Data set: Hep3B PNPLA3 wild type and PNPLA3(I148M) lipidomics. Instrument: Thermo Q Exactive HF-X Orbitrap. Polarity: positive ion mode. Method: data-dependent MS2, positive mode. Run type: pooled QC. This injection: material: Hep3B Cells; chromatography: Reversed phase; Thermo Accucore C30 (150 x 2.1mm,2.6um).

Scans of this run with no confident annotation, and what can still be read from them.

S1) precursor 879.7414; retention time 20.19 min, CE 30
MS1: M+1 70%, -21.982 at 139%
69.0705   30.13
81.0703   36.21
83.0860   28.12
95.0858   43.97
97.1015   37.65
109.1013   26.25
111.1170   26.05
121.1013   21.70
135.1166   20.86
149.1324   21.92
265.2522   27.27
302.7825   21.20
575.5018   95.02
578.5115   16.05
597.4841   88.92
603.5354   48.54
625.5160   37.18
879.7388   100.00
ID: Likely formula C55H100O6 ([M+Na]+, ion C55H100NaO6+). Likely class: Glycerolipids. Estimated probability 0.86.
Assigned peaks: m/z 69.0705 C5H9+; m/z 81.0703 C6H9+; m/z 83.0860 C6H11+; m/z 95.0858 C7H11+; m/z 97.1015 C7H13+; m/z 109.1013 C8H13+; m/z 111.1170 C8H15+; m/z 121.1013 C9H13+; m/z 135.1166 C10H15+; m/z 149.1324 C11H17+; m/z 575.5018 C35H68NaO4+; m/z 879.7388 C55H100NaO6+ precursor

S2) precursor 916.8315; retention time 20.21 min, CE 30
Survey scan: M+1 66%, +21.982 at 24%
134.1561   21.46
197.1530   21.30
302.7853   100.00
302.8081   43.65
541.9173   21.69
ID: Ion formula probably C58H110NO6+. Much of the strong signal is not assigned to this ion.

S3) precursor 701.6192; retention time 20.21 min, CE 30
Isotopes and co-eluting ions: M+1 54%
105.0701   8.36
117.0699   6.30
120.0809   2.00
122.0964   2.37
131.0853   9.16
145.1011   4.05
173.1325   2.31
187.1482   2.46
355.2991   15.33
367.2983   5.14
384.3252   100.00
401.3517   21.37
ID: Ion formula probably C44H81N2O4+. Likely class: Fatty Acyls. Estimated probability 0.67.
Assigned peaks: m/z 105.0701 C8H9+; m/z 117.0699 C9H9+; m/z 131.0853 C10H11+; m/z 145.1011 C11H13+
Structure candidates for C44H80N2O4 [M+H]+, most likely first: 51% CCCCCCC(O)CCCCCCCCCCC(=O)NCc1cccc(CNC(=O)CCCCCCCCCCC(O)CCCCCC)c1; 49% other
